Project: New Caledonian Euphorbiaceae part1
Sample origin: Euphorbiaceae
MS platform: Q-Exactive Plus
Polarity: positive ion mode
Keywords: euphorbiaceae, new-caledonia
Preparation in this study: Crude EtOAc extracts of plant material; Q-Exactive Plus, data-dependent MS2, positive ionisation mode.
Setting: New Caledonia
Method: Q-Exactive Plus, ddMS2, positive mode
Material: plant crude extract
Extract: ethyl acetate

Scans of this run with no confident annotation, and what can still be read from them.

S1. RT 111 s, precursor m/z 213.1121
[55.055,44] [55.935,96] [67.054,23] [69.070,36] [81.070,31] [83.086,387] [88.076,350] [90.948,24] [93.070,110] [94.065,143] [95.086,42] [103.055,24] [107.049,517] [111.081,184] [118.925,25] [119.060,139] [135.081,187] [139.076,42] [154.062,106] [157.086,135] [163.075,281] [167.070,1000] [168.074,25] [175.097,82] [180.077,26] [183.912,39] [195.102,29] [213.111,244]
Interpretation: Fragments with one fitting formula: 135.081 C9H11O+, 119.060 C7H7N2+, 111.081 C7H11O+, 107.049 C7H7O+, 94.065 C6H8N+, 93.070 C7H9+, 88.076 C4H10NO+, 83.086 C6H11+. No confident formula. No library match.

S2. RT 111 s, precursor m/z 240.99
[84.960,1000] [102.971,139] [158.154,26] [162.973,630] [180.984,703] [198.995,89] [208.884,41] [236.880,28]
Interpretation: Likely inorganic or metal-containing ion.

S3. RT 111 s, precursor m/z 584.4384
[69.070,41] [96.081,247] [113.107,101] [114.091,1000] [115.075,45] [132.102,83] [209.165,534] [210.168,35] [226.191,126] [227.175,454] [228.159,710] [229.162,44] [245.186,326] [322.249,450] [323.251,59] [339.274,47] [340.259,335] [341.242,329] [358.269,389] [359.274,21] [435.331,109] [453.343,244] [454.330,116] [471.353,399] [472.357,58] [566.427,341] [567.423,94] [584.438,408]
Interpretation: Fragments with one fitting formula: 114.091 C6H12NO+, 113.107 C6H13N2+, 96.081 C6H10N+. No confident formula. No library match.

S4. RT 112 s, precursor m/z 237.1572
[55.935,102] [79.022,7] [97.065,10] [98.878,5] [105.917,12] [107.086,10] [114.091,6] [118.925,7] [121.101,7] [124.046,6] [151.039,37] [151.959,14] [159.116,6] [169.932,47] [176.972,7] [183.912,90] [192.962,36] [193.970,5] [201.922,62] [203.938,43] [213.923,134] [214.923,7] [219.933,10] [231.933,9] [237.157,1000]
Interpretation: Likely inorganic or metal-containing ion.

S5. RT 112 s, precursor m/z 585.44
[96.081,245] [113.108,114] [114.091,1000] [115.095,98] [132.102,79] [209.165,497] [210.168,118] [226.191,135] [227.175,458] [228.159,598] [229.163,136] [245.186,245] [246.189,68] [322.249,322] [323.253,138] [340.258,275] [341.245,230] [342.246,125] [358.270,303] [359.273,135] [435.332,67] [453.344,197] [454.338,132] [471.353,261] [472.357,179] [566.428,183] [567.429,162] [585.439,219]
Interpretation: [M+H]+ of C30H57N5O6; best candidate, uncertain: NCCCCCC(=O)NCCCCCC(=O)NCCCCCC(=O)NCCCCCC(=O)NCCCCCC(=O)O. The selected precursor is its M+1 isotope peak.

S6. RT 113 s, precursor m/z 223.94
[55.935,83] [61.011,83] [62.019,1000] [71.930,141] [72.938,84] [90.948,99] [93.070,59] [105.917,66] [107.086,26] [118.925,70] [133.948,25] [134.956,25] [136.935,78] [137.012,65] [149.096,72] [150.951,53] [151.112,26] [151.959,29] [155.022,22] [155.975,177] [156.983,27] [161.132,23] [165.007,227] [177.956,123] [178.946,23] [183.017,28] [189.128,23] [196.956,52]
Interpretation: Likely inorganic or metal-containing ion. A better scan would help confirm this.

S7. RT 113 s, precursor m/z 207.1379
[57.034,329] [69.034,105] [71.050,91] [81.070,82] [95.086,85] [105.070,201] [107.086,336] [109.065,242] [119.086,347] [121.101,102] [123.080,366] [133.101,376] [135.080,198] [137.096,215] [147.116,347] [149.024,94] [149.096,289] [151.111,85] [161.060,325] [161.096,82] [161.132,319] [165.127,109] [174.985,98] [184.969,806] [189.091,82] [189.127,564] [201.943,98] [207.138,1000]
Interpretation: Fragments with one fitting formula: 149.096 C10H13O+, 137.096 C9H13O+, 119.086 C9H11+, 109.065 C7H9O+, 107.086 C8H11+, 105.070 C8H9+, 95.086 C7H11+, 81.070 C6H9+, 71.050 C4H7O+, 69.034 C4H5O+, 57.034 C3H5O+. No confident formula. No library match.

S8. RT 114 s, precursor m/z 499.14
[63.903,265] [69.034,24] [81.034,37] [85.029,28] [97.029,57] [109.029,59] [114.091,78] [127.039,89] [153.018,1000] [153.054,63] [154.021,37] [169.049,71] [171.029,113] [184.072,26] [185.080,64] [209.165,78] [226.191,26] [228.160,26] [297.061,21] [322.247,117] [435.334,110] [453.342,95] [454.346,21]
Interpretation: Fragments with one fitting formula: 127.039 C6H7O3+, 114.091 C6H12NO+, 109.029 C6H5O2+, 97.029 C5H5O2+. No confident formula. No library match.

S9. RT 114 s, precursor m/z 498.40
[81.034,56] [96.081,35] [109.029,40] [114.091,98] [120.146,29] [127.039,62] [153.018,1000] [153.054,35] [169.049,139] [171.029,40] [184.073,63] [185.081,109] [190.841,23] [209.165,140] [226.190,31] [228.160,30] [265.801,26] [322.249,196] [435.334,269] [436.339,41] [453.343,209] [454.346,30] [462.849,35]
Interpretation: Fragments with one fitting formula: 127.039 C6H7O3+, 114.091 C6H12NO+, 81.034 C5H5O+. No confident formula. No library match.

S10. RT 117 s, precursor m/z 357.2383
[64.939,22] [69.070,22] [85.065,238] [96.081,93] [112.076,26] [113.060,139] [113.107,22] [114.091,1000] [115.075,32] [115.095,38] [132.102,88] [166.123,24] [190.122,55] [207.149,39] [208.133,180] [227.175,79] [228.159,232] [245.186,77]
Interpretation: Fragments with one fitting formula: 114.091 C6H12NO+, 113.060 C6H9O2+, 96.081 C6H10N+, 85.065 C5H9O+. No confident formula. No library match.

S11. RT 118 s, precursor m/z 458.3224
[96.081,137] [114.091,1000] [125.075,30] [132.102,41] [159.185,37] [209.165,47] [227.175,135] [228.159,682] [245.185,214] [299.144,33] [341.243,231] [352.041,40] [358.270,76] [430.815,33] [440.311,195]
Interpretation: Fragments with one fitting formula: 114.091 C6H12NO+, 96.081 C6H10N+. No confident formula. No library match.

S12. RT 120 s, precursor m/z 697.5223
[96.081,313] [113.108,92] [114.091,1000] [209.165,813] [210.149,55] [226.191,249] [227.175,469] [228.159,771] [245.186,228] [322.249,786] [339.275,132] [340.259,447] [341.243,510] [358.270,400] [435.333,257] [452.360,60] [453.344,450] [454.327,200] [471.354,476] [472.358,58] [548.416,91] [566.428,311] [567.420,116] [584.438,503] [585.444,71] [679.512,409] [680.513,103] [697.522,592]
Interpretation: Fragments with one fitting formula: 114.091 C6H12NO+, 113.108 C6H13N2+, 96.081 C6H10N+. No confident formula. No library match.

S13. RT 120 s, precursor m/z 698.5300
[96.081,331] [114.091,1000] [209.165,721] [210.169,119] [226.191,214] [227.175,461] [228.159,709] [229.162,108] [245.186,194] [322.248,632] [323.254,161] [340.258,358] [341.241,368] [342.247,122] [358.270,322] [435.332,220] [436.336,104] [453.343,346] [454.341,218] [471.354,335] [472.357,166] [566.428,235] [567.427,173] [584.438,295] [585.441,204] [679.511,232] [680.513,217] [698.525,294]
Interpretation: Fragments with one fitting formula: 114.091 C6H12NO+, 96.081 C6H10N+. No confident formula. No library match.

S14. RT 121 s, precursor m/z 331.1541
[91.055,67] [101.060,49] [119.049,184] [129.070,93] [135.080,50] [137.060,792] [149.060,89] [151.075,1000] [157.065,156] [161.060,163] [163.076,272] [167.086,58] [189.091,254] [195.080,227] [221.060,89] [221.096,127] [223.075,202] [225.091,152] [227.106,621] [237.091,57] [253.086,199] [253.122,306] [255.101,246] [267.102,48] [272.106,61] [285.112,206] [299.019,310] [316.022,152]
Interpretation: Fragments with one fitting formula: 129.070 C10H9+, 91.055 C7H7+. No confident formula. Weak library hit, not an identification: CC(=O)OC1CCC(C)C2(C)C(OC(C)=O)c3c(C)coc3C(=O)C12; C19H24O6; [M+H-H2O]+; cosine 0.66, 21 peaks.

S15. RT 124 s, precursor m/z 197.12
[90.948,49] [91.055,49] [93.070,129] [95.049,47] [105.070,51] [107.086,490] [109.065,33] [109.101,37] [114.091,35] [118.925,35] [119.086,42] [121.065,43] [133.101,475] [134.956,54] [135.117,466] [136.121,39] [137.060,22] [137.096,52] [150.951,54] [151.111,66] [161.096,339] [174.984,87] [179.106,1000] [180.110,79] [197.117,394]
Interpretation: No confident formula. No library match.

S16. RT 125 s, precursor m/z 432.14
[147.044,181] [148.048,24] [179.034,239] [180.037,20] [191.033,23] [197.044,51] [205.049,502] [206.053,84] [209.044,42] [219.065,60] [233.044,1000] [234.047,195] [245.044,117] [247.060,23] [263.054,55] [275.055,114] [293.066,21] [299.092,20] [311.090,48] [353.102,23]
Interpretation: No confident formula. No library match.

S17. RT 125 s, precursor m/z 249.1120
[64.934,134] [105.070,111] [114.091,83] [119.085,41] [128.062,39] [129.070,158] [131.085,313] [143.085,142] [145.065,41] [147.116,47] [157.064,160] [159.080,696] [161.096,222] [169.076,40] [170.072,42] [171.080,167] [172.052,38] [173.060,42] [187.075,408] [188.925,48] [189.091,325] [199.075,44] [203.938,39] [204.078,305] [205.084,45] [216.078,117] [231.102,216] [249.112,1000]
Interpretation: Fragments with one fitting formula: 143.085 C11H11+, 131.085 C10H11+, 129.070 C10H9+, 119.085 C9H11+, 114.091 C6H12NO+, 105.070 C8H9+. No confident formula. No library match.

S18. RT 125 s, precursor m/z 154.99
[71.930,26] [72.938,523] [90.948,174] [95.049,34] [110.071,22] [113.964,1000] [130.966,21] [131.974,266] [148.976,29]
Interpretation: Likely inorganic or metal-containing ion.

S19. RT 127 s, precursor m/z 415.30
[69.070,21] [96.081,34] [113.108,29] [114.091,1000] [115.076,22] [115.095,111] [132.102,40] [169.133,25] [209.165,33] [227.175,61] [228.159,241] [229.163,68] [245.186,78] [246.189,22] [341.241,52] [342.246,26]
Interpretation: Ion formula probably C21H40N3O5+. The selected precursor is its M+1 isotope peak.
